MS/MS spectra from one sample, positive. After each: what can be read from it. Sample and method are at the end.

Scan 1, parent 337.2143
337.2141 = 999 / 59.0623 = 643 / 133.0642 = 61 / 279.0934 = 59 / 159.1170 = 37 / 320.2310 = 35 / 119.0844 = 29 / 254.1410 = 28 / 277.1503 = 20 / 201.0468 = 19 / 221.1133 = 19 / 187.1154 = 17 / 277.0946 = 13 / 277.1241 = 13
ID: Best ion formula, uncertain: C18H34KO3+. This ion alone may not settle the call. Elutes at 1.0 min.

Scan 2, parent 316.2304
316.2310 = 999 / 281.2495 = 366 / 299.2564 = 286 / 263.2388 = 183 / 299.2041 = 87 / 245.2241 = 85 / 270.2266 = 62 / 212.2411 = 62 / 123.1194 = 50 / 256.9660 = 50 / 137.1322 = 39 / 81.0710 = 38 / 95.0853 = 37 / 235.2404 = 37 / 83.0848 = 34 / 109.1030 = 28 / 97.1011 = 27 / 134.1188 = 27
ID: Mass differences fit NH3 to 299.2041. By mass alone: 137.1322 C10H17+, 97.1011 C7H13+, 95.0853 C7H11+, 83.0848 C6H11+. Elutes at 1.2 min.

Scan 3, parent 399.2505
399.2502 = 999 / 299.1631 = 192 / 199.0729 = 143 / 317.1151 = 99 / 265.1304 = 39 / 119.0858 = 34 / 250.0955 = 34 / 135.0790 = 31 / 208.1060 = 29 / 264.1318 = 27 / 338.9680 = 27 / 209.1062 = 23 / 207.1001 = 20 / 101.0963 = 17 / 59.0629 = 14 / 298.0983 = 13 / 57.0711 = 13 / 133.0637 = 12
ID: [M+H]+ of C18H39O7P, probably Tri(butoxyethyl)phosphate, CCCCOCCOP(=O)(OCCOCCCC)OCCOCCCC. Confidence 0.81. Elutes at 1.2 min.
Annotated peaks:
- 101.0963 C6H13O+ (*CCOCCCC)
- 119.0858 C9H11+
- 199.0729 C6H16O5P+
- 299.1631 C12H28O6P+ (*OP(=O)(OCCOCCCC)OCCOCCCC)
- 399.2502 C18H40O7P+ precursor
Candidates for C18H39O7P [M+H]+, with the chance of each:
- Tri(butoxyethyl)phosphate, CCCCOCCOP(=O)(OCCOCCCC)OCCOCCCC, p=0.81
- none of these, p=0.19

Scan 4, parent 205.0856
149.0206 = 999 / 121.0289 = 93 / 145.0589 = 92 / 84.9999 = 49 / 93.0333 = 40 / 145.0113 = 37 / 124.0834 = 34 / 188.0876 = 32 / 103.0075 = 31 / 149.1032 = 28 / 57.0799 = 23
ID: The ion is C12H13O3+. A better scan would help confirm this. Much of the strong signal is not assigned to this ion. Elutes at 1.1 min.

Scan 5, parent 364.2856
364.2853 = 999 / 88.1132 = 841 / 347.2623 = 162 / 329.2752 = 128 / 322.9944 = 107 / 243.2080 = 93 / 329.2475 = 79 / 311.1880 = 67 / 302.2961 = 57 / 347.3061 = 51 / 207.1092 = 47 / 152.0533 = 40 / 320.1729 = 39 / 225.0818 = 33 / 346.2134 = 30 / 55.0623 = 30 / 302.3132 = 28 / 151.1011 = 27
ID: Best ion formula, uncertain: C22H38NO3+. Elutes at 1.0 min.

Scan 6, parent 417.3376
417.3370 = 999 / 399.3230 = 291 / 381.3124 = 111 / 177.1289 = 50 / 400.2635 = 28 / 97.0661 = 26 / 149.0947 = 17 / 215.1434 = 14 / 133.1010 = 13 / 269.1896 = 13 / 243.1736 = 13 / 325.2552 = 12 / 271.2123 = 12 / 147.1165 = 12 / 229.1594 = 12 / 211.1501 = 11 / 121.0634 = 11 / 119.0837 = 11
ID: The ion is C27H45O3+. A better scan would help confirm this. Elutes at 1.2 min.

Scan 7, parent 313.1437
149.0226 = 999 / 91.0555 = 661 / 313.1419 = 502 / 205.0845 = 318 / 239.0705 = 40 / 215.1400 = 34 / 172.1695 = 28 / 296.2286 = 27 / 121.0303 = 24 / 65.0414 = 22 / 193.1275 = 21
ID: Best ion formula, uncertain: C19H21O4+. This ion alone may not settle the call. Confidence 0.63. Elutes at 1.1 min.
Annotated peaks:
- 149.0226 C8H5O3+ loss of C11H16O
- 239.0705 C15H11O3+ loss of C4H10O
- 313.1419 C19H21O4+ precursor

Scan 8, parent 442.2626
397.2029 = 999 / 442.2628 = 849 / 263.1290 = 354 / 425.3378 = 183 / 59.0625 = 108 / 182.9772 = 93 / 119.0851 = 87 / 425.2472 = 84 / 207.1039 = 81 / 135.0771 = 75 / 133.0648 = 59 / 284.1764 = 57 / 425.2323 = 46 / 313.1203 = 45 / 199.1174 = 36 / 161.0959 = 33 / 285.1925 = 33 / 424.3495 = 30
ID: Best ion formula, uncertain: C27H32N5O+. Confidence 0.54. Elutes at 1.1 min.
Annotated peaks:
- 119.0851 C9H11+
- 133.0648 C9H9O+
- 263.1290 C16H15N4+ loss of C11H17NO
- 284.1764 C17H22N3O+ loss of C10H10N2
- 397.2029 C25H25N4O+ loss of C2H7N
- 425.2323 C27H29N4O+ loss of NH3
- 442.2628 C27H32N5O+ precursor

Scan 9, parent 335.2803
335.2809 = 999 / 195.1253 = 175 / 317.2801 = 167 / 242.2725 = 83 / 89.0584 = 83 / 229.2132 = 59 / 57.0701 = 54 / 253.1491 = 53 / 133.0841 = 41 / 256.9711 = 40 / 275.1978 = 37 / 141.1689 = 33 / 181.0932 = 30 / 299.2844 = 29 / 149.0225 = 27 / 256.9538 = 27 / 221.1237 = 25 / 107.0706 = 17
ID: Best ion formula, uncertain: C18H39O5+. A better scan would help confirm this. Elutes at 1.2 min.

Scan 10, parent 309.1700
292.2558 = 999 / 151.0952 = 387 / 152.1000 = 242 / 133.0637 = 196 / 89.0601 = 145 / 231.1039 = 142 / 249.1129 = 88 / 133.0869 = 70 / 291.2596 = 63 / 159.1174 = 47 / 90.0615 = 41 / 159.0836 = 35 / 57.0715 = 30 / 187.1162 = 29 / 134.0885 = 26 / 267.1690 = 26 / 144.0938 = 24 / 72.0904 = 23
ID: Best ion formula, uncertain: C17H25O5+. This spectrum alone may not be enough to confirm it. Much of the strong signal is not assigned to this ion. Elutes at 1.3 min.

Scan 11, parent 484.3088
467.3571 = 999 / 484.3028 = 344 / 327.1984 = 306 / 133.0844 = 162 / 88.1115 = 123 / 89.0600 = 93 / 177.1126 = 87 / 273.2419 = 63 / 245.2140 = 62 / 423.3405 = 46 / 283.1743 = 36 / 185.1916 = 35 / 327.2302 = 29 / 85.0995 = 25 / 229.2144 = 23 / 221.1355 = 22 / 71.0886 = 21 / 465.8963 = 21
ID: By mass alone: 89.0600 C4H9O2+, 88.1115 C5H14N+. Elutes at 1.0 min.

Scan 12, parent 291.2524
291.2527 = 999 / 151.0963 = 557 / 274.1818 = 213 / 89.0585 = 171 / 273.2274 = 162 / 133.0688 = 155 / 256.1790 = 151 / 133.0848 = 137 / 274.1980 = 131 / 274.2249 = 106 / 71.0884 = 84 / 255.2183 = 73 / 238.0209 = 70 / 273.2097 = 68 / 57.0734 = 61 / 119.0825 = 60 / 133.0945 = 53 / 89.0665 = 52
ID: The ion is C16H35O4+. A better scan would help confirm this. Elutes at 1.2 min.

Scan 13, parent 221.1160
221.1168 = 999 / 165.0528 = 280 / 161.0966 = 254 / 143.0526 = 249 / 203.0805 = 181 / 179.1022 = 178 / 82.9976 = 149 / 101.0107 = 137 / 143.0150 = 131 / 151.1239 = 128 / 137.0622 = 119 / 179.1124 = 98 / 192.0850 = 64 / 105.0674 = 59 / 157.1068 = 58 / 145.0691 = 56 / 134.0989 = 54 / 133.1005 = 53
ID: Mass differences fit C4H8 to 165.0528. By mass alone: 151.1239 C9H15N2+, 133.1005 C10H13+. Elutes at 1.0 min.

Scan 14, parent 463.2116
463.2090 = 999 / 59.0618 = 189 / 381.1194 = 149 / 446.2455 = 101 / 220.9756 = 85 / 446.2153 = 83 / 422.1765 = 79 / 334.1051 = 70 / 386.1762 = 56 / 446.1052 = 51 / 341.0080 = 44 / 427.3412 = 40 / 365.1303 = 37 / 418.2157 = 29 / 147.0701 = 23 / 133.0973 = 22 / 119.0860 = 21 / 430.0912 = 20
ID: By mass alone: 133.0973 C5H13N2O2+, 119.0860 C9H11+. Elutes at 1.0 min.

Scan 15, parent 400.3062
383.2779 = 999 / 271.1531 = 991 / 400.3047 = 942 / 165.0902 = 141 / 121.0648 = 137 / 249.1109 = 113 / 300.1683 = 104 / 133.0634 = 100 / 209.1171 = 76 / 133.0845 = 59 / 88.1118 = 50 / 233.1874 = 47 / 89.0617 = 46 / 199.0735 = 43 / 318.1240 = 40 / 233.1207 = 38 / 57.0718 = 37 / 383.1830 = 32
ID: Tentatively Triton X-45(n=4), CC(C)(C)CC(C)(C)c1ccc(OCCOCCOCCOCCO)cc1 (C22H38O5, [M+NH4]+). Likely class: Benzene and substituted derivatives. Confidence 0.67. Elutes at 1.2 min.
Annotated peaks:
- 121.0648 C8H9O+
- 165.0902 C10H13O2+
- 209.1171 C12H17O3+ loss of C10H25NO2
- 271.1531 C14H23O5+ loss of C8H19N
- 383.2779 C22H39O5+ loss of NH3
- 400.3047 C22H42NO5+ precursor
Candidates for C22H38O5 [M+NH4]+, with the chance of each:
- Triton X-45(n=4), CC(C)(C)CC(C)(C)c1ccc(OCCOCCOCCOCCO)cc1, p=0.67
- CCCCCC(C)(C)c1ccc(OCCOCCOCCOCCO)cc1, p=0.03
- none of these, p=0.30

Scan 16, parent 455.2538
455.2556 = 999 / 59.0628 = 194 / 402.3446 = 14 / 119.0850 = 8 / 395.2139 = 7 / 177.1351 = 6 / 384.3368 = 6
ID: Best ion formula, uncertain: C26H35N2O5+. This ion alone may not settle the call. Elutes at 0.9 min.

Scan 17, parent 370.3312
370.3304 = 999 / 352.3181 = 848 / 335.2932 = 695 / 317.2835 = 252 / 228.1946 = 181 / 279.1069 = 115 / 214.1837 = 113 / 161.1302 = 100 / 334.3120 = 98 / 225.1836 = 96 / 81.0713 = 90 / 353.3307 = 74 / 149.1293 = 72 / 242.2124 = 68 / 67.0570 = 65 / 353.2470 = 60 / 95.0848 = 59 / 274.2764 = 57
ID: Best ion formula, uncertain: C22H44NO3+. A better scan would help confirm this. Elutes at 1.2 min.

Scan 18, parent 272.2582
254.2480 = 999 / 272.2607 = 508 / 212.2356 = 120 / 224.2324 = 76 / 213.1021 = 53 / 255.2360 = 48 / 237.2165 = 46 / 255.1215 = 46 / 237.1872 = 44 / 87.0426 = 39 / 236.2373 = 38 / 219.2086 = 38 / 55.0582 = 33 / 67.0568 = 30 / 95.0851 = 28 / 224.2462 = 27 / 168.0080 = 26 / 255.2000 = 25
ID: Candidate ion formulas, none certain: C16H34NO2+ (32% of fragment height). Top candidate: [M+H]+ of C16H33NO2. Mass differences fit H2O to 254.2480, C2H4O2 to 212.2356. Elutes at 1.1 min.

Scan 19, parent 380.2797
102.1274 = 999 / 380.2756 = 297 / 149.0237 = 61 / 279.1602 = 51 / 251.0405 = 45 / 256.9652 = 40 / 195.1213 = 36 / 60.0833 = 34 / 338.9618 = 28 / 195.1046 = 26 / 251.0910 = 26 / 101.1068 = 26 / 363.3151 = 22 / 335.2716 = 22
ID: Candidate ion formulas, none certain: C22H38NO4+ (46% of fragment height). Under C22H38NO4+: peaks explained: 279.1602 C16H23O4+, 149.0237 C8H5O3+, 102.1274 C6H16N+. Elutes at 1.2 min.

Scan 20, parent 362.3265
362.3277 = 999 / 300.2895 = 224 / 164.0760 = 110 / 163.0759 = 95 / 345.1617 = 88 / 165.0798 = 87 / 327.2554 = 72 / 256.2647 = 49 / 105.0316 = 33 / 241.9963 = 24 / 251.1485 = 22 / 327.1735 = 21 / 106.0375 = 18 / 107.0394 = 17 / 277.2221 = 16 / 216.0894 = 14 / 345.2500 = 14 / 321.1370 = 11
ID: Likely CCCCCCCCCCCCN(CCOCCO)CCOCCO or a close isomer (C20H43NO4, [M+H]+). Elutes at 1.0 min.

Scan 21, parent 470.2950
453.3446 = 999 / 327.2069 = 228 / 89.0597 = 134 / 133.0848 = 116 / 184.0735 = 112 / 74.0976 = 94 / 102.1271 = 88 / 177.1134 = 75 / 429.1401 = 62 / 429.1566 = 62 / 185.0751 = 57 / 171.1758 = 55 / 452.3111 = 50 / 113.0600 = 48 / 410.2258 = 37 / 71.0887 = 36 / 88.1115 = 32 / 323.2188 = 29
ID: By mass alone: 102.1271 C6H16N+, 89.0597 C4H9O2+. Elutes at 1.0 min.

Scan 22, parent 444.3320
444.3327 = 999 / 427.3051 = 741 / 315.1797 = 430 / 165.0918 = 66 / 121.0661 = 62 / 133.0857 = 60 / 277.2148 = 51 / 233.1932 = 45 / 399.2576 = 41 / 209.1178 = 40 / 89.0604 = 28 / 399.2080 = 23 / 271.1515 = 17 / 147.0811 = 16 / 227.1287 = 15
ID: [M+NH4]+ of C24H42O6, probably CC(C)(C)CC(C)(C)c1ccc(OCCOCCOCCOCCOCCO)cc1. Likely class: Benzene and substituted derivatives. Confidence 0.73. Elutes at 1.2 min.
Annotated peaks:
- 165.0918 C10H13O2+
- 209.1178 C12H17O3+
- 315.1797 C16H27O6+ (*c1ccc(OCCOCCOCCOCCOCCO)cc1)
- 427.3051 C24H43O6+ loss of NH3
- 444.3327 C24H46NO6+ precursor
Candidates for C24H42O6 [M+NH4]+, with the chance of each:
- CC(C)(C)CC(C)(C)c1ccc(OCCOCCOCCOCCOCCO)cc1, p=0.73
- CCCCCC(C)(C)c1ccc(OCCOCCOCCOCCOCCO)cc1, p=0.05
- none of these, p=0.22

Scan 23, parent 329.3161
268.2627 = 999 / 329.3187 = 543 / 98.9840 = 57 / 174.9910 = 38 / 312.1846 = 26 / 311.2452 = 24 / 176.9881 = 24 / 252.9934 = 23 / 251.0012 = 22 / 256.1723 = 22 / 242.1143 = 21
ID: Candidate ion formulas, none certain: C19H41N2O2+ (31% of fragment height). Elutes at 1.2 min.

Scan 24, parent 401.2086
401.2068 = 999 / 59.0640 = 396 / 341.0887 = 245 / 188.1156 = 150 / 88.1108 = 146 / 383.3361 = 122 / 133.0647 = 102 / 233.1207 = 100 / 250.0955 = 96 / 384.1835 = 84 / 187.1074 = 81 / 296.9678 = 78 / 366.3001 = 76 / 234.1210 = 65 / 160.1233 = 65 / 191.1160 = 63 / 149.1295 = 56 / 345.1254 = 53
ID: No annotation. Elutes at 1.0 min.

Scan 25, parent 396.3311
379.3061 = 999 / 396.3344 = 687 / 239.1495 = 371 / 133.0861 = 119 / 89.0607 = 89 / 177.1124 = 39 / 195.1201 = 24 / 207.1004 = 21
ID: Tentatively 2-[2-[2-[2-(2-decoxyethoxy)ethoxy]ethoxy]ethoxy]ethanol, CCCCCCCCCCOCCOCCOCCOCCOCCO or a related isomer (C20H42O6, [M+NH4]+). Likely class: Organooxygen compounds. Confidence 0.50. Elutes at 1.2 min.
Annotated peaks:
- 89.0607 C4H9O2+
- 133.0861 C6H13O3+
- 239.1495 C10H23O6+ loss of C10H23N
- 379.3061 C20H43O6+ loss of NH3
- 396.3344 C20H46NO6+ precursor
Candidates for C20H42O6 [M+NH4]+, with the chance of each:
- 2-[2-[2-[2-(2-decoxyethoxy)ethoxy]ethoxy]ethoxy]ethanol, CCCCCCCCCCOCCOCCOCCOCCOCCO, p=0.35
- CC(C)CCCCCCCOCCOCCOCCOCCOCCO, p=0.11
- CCCCCCC(C)CCOCCOCCOCCOCCOCCO, p=0.05
- CCCCC(C)CCCCOCCOCCOCCOCCOCCO, p=0.05
- CCCCCCCC(C)COCCOCCOCCOCCOCCO, p=0.05
- none of these, p=0.39

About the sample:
Source: Homo sapiens
Run details: strain: HuH-7_Lok; dose: 200 µM oleate for 24 h; treatment: BSA-oleate; medium: delipidated serum DMEM; genotype: PNPLA3 wild type overexpression; material: HuH-7_Lok liver cell line cells
Dataset: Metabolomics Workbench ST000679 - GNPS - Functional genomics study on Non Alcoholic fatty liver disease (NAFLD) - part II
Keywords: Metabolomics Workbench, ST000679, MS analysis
